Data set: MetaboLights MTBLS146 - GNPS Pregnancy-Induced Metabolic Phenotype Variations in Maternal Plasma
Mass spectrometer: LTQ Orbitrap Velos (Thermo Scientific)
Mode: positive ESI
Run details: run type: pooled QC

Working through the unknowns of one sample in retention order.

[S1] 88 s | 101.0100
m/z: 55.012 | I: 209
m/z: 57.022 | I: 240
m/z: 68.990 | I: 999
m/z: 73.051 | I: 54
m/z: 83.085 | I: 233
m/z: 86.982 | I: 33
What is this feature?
Likely inorganic or metal-containing ion. This scan alone may not settle the call. Estimated probability 0.78.

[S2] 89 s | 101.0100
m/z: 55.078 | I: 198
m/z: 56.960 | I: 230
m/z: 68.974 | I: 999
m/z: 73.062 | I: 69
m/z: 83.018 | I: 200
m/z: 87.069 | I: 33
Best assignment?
Likely inorganic or metal-containing ion. This scan alone may not settle the call. Estimated probability 0.78.

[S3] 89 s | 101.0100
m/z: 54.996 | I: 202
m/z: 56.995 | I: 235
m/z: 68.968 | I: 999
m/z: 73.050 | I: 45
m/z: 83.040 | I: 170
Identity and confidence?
Likely inorganic or metal-containing ion. This scan alone may not settle the call. Estimated probability 0.78.

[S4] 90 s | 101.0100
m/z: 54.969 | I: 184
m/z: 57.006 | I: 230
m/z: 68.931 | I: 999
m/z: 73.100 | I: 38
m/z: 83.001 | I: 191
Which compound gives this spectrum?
Likely inorganic or metal-containing ion. This scan alone may not settle the call. Estimated probability 0.78.

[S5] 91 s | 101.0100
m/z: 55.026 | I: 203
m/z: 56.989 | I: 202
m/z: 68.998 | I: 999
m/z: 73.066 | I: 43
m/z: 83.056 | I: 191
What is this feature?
Likely inorganic or metal-containing ion. This scan alone may not settle the call. Estimated probability 0.78.

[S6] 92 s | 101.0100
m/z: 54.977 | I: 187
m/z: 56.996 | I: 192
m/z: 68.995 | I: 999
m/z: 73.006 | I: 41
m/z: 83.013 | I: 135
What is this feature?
Likely inorganic or metal-containing ion. This scan alone may not settle the call. Estimated probability 0.78.

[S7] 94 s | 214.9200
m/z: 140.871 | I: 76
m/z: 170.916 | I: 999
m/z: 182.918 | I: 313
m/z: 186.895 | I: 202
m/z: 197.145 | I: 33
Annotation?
Likely inorganic or metal-containing ion. This scan alone may not settle the call. Estimated probability 0.78.

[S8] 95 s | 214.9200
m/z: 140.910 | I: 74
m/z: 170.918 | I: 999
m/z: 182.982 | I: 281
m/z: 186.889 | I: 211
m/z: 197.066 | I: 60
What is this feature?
Likely inorganic or metal-containing ion. Estimated probability 0.80.

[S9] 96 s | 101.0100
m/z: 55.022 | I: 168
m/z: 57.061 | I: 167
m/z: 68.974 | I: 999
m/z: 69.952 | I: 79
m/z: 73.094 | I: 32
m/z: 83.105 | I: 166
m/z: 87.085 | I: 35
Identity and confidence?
Likely inorganic or metal-containing ion. This scan alone may not settle the call. Estimated probability 0.78.

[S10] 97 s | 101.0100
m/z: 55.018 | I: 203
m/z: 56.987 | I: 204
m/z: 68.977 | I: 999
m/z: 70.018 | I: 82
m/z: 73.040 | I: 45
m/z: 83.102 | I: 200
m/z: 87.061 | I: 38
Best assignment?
Likely inorganic or metal-containing ion. This scan alone may not settle the call. Estimated probability 0.78.

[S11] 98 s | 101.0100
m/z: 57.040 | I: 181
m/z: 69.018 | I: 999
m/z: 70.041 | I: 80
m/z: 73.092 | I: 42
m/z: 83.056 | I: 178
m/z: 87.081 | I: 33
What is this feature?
Likely inorganic or metal-containing ion. This scan alone may not settle the call. Estimated probability 0.78.

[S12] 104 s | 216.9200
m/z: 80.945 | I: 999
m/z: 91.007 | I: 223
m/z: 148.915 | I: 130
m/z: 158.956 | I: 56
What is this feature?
Likely inorganic or metal-containing ion. Estimated probability 0.65.

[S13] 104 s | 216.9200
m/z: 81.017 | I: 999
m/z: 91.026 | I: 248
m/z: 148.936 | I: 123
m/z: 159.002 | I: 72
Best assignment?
Likely inorganic or metal-containing ion. This scan alone may not settle the call. Estimated probability 0.78.

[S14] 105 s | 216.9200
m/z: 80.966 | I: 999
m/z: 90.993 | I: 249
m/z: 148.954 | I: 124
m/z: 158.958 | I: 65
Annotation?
Likely inorganic or metal-containing ion. This scan alone may not settle the call. Estimated probability 0.78.

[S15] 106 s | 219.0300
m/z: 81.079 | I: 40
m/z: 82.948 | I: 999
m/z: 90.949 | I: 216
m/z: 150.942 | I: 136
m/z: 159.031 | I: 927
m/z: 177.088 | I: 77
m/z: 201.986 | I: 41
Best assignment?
Likely inorganic or metal-containing ion. This scan alone may not settle the call. Estimated probability 0.78.

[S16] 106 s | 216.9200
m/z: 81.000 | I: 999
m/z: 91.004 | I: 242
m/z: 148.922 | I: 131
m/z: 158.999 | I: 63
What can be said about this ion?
Likely inorganic or metal-containing ion. This scan alone may not settle the call. Estimated probability 0.78.

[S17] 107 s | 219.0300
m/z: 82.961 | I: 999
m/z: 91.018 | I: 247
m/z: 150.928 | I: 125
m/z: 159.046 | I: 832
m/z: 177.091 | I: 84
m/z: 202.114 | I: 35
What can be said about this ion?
Likely inorganic or metal-containing ion. This scan alone may not settle the call. Estimated probability 0.78.

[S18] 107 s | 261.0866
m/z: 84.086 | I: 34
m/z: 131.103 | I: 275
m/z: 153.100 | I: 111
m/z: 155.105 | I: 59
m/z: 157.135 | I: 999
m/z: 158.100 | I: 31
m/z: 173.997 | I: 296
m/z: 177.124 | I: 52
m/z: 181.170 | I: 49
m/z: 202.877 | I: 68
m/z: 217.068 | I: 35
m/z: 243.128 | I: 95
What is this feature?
Tentatively 4-(2-Hydroxyethyl)-1-piperazineethanesulfonic acid, O=S(=O)(O)CCN1CCN(CCO)CC1 (C8H18N2O4S, [M+Na]+). Estimated probability 0.54.
Fragment ions: 153.100 C6H14N2NaO+ (loss of C2H4O3S); 155.105 C7H16NaO2+ (loss of CH2N2O2S); 157.135 C8H17N2O+ (loss of HNaO3S); 177.124 C7H17N2O3+ (loss of CHNaOS)
Structure candidates for C8H18N2O4S [M+Na]+, most likely first: 4-(2-Hydroxyethyl)-1-piperazineethanesulfonic acid, O=S(=O)(O)CCN1CCN(CCO)CC1 54%; not listed 46%

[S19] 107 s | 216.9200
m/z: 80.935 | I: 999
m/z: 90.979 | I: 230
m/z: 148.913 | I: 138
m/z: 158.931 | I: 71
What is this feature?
Likely inorganic or metal-containing ion. Estimated probability 0.80.

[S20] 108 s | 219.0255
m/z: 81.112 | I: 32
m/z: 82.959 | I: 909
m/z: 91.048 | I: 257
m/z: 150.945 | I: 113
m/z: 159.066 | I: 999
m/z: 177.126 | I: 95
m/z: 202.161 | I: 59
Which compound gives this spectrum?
Likely inorganic or metal-containing ion. This scan alone may not settle the call. Estimated probability 0.78.

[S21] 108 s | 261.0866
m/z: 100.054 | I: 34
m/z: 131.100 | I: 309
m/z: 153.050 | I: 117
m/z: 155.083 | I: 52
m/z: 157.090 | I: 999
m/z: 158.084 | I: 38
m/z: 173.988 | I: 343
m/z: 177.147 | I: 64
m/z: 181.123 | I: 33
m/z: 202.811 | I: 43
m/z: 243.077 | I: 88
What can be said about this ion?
The ion is C8H18N2NaO4S+. This scan alone may not settle the call.

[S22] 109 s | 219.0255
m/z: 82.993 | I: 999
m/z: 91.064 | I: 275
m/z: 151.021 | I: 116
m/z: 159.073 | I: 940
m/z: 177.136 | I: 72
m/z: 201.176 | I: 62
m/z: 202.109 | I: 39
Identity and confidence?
Likely inorganic or metal-containing ion. This scan alone may not settle the call. Estimated probability 0.77.
